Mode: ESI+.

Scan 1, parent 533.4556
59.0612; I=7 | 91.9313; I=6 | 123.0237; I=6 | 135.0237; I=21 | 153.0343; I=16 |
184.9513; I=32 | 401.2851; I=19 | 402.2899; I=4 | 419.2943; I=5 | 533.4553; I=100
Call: Ion formula C32H62NaO4+; adduct and structure open. This ion alone may not settle the call. It comes off at 6.7 min.

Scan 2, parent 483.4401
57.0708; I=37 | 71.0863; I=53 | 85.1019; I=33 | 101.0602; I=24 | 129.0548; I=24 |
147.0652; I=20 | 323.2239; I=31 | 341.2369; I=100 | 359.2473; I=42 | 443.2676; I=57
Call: C30H59O4+; most likely C30H58O4 as [M+H]+. No structure assigned. Much of the strong signal is not assigned to this ion. It comes off at 6.8 min.

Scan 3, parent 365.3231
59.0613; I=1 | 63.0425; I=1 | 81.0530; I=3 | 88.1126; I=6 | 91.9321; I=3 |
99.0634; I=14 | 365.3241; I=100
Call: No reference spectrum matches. Formula: undetermined. Small ions: 88.1126 C5H14N+, 59.0613 C2H7N2+. It comes off at 6.8 min.

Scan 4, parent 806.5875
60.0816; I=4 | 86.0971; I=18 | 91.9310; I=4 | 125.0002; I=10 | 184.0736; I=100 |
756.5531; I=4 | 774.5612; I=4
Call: A weak lead: PC 35:1;O2, C43H84NO10P, [M+H]+. It comes off at 6.8 min.
Fragment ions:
60.0816 C3H10N+
86.0971 C5H12N+
125.0002 C2H6O4P+
184.0736 C5H15NO4P+
756.5531 C42H79NO8P+ (loss of CH6O2)
774.5612 C42H81NO9P+ (loss of CH4O)

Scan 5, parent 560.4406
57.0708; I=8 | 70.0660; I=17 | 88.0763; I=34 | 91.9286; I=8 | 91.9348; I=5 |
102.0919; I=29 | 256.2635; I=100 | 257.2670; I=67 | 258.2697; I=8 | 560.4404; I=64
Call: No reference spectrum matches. Formula: undetermined. Small ions: 88.0763 C4H10NO+, 70.0660 C4H8N+, 57.0708 C4H9+. It comes off at 6.8 min.

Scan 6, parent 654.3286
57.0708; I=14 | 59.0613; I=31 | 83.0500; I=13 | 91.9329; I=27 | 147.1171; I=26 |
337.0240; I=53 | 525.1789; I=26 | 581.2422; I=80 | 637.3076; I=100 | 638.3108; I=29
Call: Tentatively CC(C)(C)c1ccc(OP2(=O)OCC3(CO2)COP(=O)(Oc2ccc(C(C)(C)C)cc2C(C)(C)C)OC3)c(C(C)(C)C)c1 or a related isomer (C33H50O8P2, [M+NH4]+). It comes off at 6.8 min.
Ranked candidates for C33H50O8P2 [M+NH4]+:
CC(C)(C)c1ccc(OP2(=O)OCC3(CO2)COP(=O)(Oc2ccc(C(C)(C)C)cc2C(C)(C)C)OC3)c(C(C)(C)C)c1 0.40
other 0.60
Fragment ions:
57.0708 C4H9+
83.0500 C5H7O+
147.1171 C11H15+
525.1789 C25H35O8P2+
581.2422 C29H43O8P2+ (loss of C4H11N)
637.3076 C33H51O8P2+ (loss of NH3)

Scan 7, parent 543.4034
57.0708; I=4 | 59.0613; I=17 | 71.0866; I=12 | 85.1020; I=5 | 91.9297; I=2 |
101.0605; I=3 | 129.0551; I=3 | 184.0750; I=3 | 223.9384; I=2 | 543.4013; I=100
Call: Best ion formula, uncertain: C32H56NaO5+. This ion alone may not settle the call. It comes off at 6.7 min.
Fragment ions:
57.0708 C4H9+
71.0866 C5H11+
85.1020 C6H13+
101.0605 C5H9O2+
129.0551 C6H9O3+
543.4013 C32H56NaO5+ precursor

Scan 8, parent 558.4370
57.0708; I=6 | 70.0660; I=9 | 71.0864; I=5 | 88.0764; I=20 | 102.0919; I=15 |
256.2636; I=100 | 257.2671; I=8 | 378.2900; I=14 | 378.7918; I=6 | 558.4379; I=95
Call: Ion formula C31H60NO7+; adduct and structure open. Likely class: Glycerolipids. A better scan would help confirm this. It comes off at 6.8 min.
Fragment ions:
57.0708 C4H9+
71.0864 C5H11+
256.2636 C16H34NO+
378.2900 C19H40NO6+
558.4379 C31H60NO7+ precursor

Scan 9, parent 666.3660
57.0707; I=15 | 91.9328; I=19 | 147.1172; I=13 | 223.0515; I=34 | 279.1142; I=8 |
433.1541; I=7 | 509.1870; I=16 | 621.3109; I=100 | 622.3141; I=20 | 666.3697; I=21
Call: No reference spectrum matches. Formula: undetermined. Losses from the precursor: C2H7N to 621.3109. Small ions: 57.0707 C4H9+. It comes off at 6.8 min.

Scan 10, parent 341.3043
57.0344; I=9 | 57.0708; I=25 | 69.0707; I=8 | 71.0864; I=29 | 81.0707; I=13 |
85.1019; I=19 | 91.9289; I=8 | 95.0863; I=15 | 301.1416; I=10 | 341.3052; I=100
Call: Likely the lipid MG 18:0 (C21H42O4, [M+H-H2O]+). It comes off at 6.8 min.
Fragment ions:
57.0344 C3H5O+
57.0708 C4H9+
69.0707 C5H9+
71.0864 C5H11+
81.0707 C6H9+
85.1019 C6H13+
95.0863 C7H11+
341.3052 C21H41O3+ precursor

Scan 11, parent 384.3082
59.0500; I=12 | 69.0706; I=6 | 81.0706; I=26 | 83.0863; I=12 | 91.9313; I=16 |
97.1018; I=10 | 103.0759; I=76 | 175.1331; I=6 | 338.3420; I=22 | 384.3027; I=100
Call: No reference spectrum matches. Ranked ion formulas (unconfirmed): C22H42NO4+ (score 0.09, explains 75%). Small ions: 97.1018 C7H13+, 83.0863 C6H11+, 81.0706 C6H9+, 69.0706 C5H9+, 59.0500 C3H7O+. It comes off at 6.7 min.

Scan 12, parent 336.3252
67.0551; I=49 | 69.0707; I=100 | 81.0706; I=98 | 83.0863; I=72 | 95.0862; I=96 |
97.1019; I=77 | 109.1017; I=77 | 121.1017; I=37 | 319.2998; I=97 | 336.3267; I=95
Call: A weak lead: FA 22:2 amide, C22H41NO, [M+H]+. It comes off at 6.8 min.
Fragment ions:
67.0551 C5H7+
69.0707 C5H9+
81.0706 C6H9+
83.0863 C6H11+
95.0862 C7H11+
97.1019 C7H13+
109.1017 C8H13+
121.1017 C9H13+
319.2998 C22H39O+ (loss of NH3)
336.3267 C22H42NO+ precursor

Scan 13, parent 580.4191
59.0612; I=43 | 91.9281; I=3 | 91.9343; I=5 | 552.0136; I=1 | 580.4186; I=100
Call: Ion formula C31H59NNaO7+; adduct and structure open. This ion alone may not settle the call. It comes off at 6.7 min.

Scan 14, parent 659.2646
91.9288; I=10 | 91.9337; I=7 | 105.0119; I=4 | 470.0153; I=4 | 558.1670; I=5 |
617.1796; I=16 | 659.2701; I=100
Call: Best ion formula, uncertain: C33H50KO7P2+. This ion alone may not settle the call. It comes off at 6.7 min.

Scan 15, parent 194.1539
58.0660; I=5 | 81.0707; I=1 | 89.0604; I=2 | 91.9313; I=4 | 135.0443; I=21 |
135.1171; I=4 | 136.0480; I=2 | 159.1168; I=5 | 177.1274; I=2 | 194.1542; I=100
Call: C12H20NO+; most likely C12H19NO as [M+H]+. No structure assigned. It comes off at 6.7 min.

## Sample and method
Organism: Homo sapiens
Mass spectrometer: Q-Exactive
Preparation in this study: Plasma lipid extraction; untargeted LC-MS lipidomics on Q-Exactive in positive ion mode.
Sample: clinical group: early-stage lung cancer; material: plasma; method: positive mode LC-MS, Q-Exactive
Study: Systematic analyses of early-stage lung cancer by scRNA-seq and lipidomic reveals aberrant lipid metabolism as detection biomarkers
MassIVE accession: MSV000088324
